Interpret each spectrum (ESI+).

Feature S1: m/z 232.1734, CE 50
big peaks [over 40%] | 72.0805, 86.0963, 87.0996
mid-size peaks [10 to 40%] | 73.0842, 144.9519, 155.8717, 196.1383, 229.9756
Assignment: Composition C11H23N2O3+; not identified further. What was isolated is the M+1 isotope of that ion. Retention time: 17.1 min.

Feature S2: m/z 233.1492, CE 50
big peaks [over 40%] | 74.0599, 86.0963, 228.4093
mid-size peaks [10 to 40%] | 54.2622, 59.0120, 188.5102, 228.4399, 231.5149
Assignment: Likely formula C10H20N2O4 ([M+H]+, ion C10H21N2O4+). Some main peaks are unassigned, so the spectrum may be mixed. Retention time: 17.1 min.

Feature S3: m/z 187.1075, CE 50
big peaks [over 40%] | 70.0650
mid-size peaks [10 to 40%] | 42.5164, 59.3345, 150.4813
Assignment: Likely formula C8H14N2O3 ([M+H]+, ion C8H15N2O3+). Class: Carboxylic acids and derivatives. A better scan would help confirm this. Estimated probability 0.78. Retention time: 17.1 min.
Peaks: 70.0650 C4H8N+
Possible structures for C8H14N2O3 [M+H]+ (probability): Alanyl-proline, CC(N)C(=O)N1CCCC1C(=O)O, p=0.31; Methyl prolylglycinate, COC(=O)CNC(=O)C1CCCN1, p=0.04; not listed, p=0.65

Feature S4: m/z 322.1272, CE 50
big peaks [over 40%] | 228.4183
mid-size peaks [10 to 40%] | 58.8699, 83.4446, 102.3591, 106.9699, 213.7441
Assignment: Composition C12H21KN5O3+; not identified further. This ion alone may not settle the call. Some main peaks are unassigned, so the spectrum may be mixed. Retention time: 17.1 min.

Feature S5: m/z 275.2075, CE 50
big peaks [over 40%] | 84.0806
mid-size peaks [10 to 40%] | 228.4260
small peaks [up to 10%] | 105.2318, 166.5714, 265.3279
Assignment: Ion formula probably C12H27N4O3+. Estimated probability 0.66. Retention time: 17.1 min.
Peaks: 84.0806 C5H10N+

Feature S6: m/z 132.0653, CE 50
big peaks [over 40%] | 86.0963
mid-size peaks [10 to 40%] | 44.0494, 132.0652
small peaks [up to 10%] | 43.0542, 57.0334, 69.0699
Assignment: Composition C5H10NO3+; not identified further. Some main peaks are unassigned, so the spectrum may be mixed. The spectrum may be mixed. Retention time: 17.1 min.

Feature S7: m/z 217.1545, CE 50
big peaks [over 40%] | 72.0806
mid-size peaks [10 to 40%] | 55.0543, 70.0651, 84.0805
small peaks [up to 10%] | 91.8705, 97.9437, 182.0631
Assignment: Likely formula C10H20N2O3 ([M+H]+, ion C10H21N2O3+). Estimated probability 0.86. Retention time: 17.1 min.
Peaks: 84.0805 C5H10N+; 72.0806 C4H10N+; 70.0651 C4H8N+; 55.0543 C4H7+
Possible structures for C10H20N2O3 [M+H]+ (probability): Valylvaline, CC(C)C(N)C(=O)NC(C(=O)O)C(C)C, p=0.12; not listed, p=0.88

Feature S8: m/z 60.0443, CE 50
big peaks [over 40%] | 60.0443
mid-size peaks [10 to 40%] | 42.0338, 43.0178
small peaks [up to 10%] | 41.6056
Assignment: Tentatively Acetamide, CC(N)=O or a related isomer (C2H5NO, [M+H]+). Class: Carboximidic acids and derivatives. Estimated probability 0.52. Retention time: 17.1 min.
Peaks: 60.0443 C2H6NO+ precursor; 43.0178 C2H3O+; 42.0338 C2H4N+
Possible structures for C2H5NO [M+H]+ (probability): Acetamide, CC(N)=O, p=0.48; not listed, p=0.52

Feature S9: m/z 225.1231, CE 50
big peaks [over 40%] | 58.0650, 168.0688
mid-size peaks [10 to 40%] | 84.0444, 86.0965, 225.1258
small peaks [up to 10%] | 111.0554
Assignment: Composition C11H17N2O3+; not identified further. A better scan would help confirm this. Estimated probability 0.97. The spectrum may be mixed. Retention time: 17.1 min.
Peaks: 225.1258 C11H17N2O3+ precursor; 111.0554 C5H7N2O+; 86.0965 C5H12N+; 84.0444 C4H6NO+; 58.0650 C3H8N+

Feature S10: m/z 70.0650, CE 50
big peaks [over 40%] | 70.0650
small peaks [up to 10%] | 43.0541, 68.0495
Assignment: Composition C4H8N+; not identified further. May be an in-source fragment. Estimated probability 0.99. Retention time: 17.1 min.
Peaks: 70.0650 C4H8N+ precursor; 43.0541 C3H7+

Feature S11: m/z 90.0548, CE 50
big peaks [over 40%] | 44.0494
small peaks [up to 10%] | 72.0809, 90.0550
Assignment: Likely formula C3H7NO2 ([M+H]+, ion C3H8NO2+). Estimated probability 0.76. Retention time: 17.1 min.
Peaks: 90.0550 C3H8NO2+ precursor; 44.0494 C2H6N+
Possible structures for C3H7NO2 [M+H]+ (probability): Alanine, CC(N)C(=O)O, p=0.34; Sarcosine, CNCC(=O)O, p=0.04; beta-Alanine, NCCC(=O)O, p=0.03; not listed, p=0.59

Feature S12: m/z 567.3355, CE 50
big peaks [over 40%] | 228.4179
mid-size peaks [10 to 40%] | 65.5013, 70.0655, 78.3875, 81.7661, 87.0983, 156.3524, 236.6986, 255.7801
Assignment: Ion formula probably C24H43N10O6+. This ion alone may not settle the call. Some main peaks are unassigned, so the spectrum may be mixed. Retention time: 17.1 min.

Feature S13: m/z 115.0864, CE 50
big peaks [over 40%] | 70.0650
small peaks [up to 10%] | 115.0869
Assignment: Composition C5H11N2O+; not identified further. A better scan would help confirm this. Estimated probability 0.98. Retention time: 17.1 min.
Peaks: 115.0869 C5H11N2O+ precursor; 70.0650 C4H8N+
Possible structures for C5H10N2O [M+H]+ (probability): prolinamide, NC(=O)C1CCCN1, p=0.22; not listed, p=0.78

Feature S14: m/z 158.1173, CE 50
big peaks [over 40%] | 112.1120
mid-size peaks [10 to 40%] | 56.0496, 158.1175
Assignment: Composition C8H16NO2+; not identified further. A better scan would help confirm this. Estimated probability 0.98. Retention time: 17.1 min.
Peaks: 158.1175 C8H16NO2+ precursor; 112.1120 C7H14N+; 56.0496 C3H6N+

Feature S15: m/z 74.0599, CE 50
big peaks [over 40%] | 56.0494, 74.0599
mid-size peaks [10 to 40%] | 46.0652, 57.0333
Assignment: Composition C3H8NO+; not identified further. May be an in-source fragment. Estimated probability 1.00. Retention time: 17.1 min.
Peaks: 74.0599 C3H8NO+ precursor; 57.0333 C3H5O+; 56.0494 C3H6N+; 46.0652 C2H8N+

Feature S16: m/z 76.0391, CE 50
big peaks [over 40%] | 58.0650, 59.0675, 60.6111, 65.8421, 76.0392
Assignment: Ion formula probably C2H6NO2+. Some main peaks are unassigned, so the spectrum may be mixed. Retention time: 17.1 min.

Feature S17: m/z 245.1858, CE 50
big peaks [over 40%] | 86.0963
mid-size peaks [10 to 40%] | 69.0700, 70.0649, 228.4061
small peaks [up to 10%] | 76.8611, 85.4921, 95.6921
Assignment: Tentatively H-Leu-Ile-OH, CCC(C)C(NC(=O)C(N)CC(C)C)C(=O)O or a related isomer (C12H24N2O3, [M+H]+). Estimated probability 0.58. Retention time: 17.2 min.
Peaks: 86.0963 C5H12N+; 70.0649 C4H8N+; 69.0700 C5H9+

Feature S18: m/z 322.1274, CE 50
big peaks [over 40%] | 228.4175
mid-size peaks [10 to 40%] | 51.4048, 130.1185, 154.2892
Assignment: Composition C12H21KN5O3+; not identified further. This ion alone may not settle the call. Some main peaks are unassigned, so the spectrum may be mixed. Retention time: 17.2 min.

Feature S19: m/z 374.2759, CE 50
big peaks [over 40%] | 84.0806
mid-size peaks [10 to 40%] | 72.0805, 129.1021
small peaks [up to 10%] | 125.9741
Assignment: Tentatively lysylvalyllysine, CC(C)C(NC(=O)C(N)CCCCN)C(=O)NC(CCCCN)C(=O)O or a related isomer (C17H35N5O4, [M+H]+). Class: Polypeptides. Estimated probability 0.50. Retention time: 17.2 min.
Peaks: 129.1021 C6H13N2O+; 84.0806 C5H10N+; 72.0805 C4H10N+
Possible structures for C17H35N5O4 [M+H]+ (probability): lysylvalyllysine, CC(C)C(NC(=O)C(N)CCCCN)C(=O)NC(CCCCN)C(=O)O, p=0.50; not listed, p=0.50

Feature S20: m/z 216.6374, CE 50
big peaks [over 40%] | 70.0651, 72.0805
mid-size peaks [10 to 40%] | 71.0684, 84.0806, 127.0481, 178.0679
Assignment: No annotation. The spectrum may be mixed. Retention time: 17.2 min.

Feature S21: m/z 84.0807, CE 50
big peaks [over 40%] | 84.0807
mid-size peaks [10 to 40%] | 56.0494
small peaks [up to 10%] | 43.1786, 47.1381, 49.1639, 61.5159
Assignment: Likely formula C5H9N ([M+H]+, ion C5H10N+). A better scan would help confirm this. Estimated probability 0.82. Retention time: 17.2 min.
Peaks: 84.0807 C5H10N+ precursor; 56.0494 C3H6N+
Possible structures (probability): Pentanenitrile, CCCCC#N as [M+H]+, p=0.17; Prolinol, OCC1CCCN1 as [M+H-H2O]+, p=0.03; not listed, p=0.80

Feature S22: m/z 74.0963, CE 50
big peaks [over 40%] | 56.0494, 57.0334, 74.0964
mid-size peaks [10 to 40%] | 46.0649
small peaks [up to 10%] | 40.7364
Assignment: Likely formula C4H11N ([M+H]+, ion C4H12N+). The spectrum may be mixed. Retention time: 17.2 min.

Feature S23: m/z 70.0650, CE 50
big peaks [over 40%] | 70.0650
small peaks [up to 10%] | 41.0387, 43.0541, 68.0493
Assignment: Composition C4H8N+; not identified further. Estimated probability 0.99. Retention time: 17.2 min.
Peaks: 70.0650 C4H8N+ precursor; 43.0541 C3H7+; 41.0387 C3H5+

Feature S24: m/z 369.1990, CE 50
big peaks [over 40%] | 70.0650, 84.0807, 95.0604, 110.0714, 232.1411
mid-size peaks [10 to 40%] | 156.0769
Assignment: Likely formula C14H24N8O4 ([M+H]+, ion C14H25N8O4+). Estimated probability 0.88. Retention time: 17.2 min.
Peaks: 232.1411 C8H18N5O3+; 156.0769 C6H10N3O2+; 110.0714 C5H8N3+; 95.0604 C5H7N2+; 84.0807 C5H10N+; 70.0650 C4H8N+
Possible structures for C14H24N8O4 [M+H]+ (probability): NCC(=O)NC(CCCN=C(N)N)C(=O)NC(Cc1cnc[nH]1)C(=O)O, p=0.06; NC(N)=NCCCC(N)C(=O)NCC(=O)NC(Cc1cnc[nH]1)C(=O)O, p=0.04; not listed, p=0.90

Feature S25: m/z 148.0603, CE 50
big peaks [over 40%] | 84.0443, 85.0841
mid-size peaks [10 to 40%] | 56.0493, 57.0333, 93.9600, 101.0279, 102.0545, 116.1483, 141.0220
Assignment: Tentatively glutamic acid, NC(CCC(=O)O)C(=O)O (C5H9NO4, [M+H]+). Class: Carboxylic acids and derivatives. Estimated probability 0.60. The spectrum may be mixed. Retention time: 17.2 min.
Peaks: 102.0545 C4H8NO2+; 84.0443 C4H6NO+; 57.0333 C3H5O+; 56.0493 C3H6N+
Possible structures for C5H9NO4 [M+H]+ (probability): glutamic acid, NC(CCC(=O)O)C(=O)O, p=0.60; not listed, p=0.40

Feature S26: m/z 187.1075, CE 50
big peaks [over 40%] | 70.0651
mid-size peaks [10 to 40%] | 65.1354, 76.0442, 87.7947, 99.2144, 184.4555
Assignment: Likely formula C8H14N2O3 ([M+H]+, ion C8H15N2O3+). A better scan would help confirm this. Estimated probability 0.79. Retention time: 17.2 min.
Peaks: 70.0651 C4H8N+
Possible structures for C8H14N2O3 [M+H]+ (probability): Alanyl-proline, CC(N)C(=O)N1CCCC1C(=O)O, p=0.29; Methyl prolylglycinate, COC(=O)CNC(=O)C1CCCN1, p=0.04; not listed, p=0.67

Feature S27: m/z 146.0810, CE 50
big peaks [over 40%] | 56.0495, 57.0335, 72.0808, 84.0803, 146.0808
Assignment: Likely formula C6H11NO3 ([M+H]+, ion C6H12NO3+). Estimated probability 0.85. Retention time: 17.2 min.
Peaks: 146.0808 C6H12NO3+ precursor; 84.0803 C5H10N+; 72.0808 C4H10N+; 57.0335 C3H5O+; 56.0495 C3H6N+

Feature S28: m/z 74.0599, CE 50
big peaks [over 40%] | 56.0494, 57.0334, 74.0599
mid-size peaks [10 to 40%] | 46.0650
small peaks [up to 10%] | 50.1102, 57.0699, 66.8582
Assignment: Composition C3H8NO+; not identified further. May be an in-source fragment. Estimated probability 1.00. Retention time: 17.2 min.
Peaks: 74.0599 C3H8NO+ precursor; 57.0334 C3H5O+; 56.0494 C3H6N+; 46.0650 C2H8N+

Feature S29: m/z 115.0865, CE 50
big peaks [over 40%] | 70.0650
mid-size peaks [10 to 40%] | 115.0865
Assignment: Composition C5H11N2O+; not identified further. Estimated probability 1.00. Retention time: 17.2 min.
Peaks: 115.0865 C5H11N2O+ precursor; 70.0650 C4H8N+
Possible structures (probability): Ornithine, NCCCC(N)C(=O)O as [M+H-H2O]+, p=0.30; prolinamide, NC(=O)C1CCCN1 as [M+H]+, p=0.07; 3-aminopiperidin-2-one, NC1CCCNC1=O as [M+H]+, p=0.04; not listed, p=0.59

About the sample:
Organism: Escherichia coli
MS platform: Thermo Orbitrap Exploris 240
Sample: treatment: untreated growth control; strain: clinical isolate; material: culture supernatant; time: 2 h; sample source: E coli bacteria medium supernatant; timepoint: 2h
Title: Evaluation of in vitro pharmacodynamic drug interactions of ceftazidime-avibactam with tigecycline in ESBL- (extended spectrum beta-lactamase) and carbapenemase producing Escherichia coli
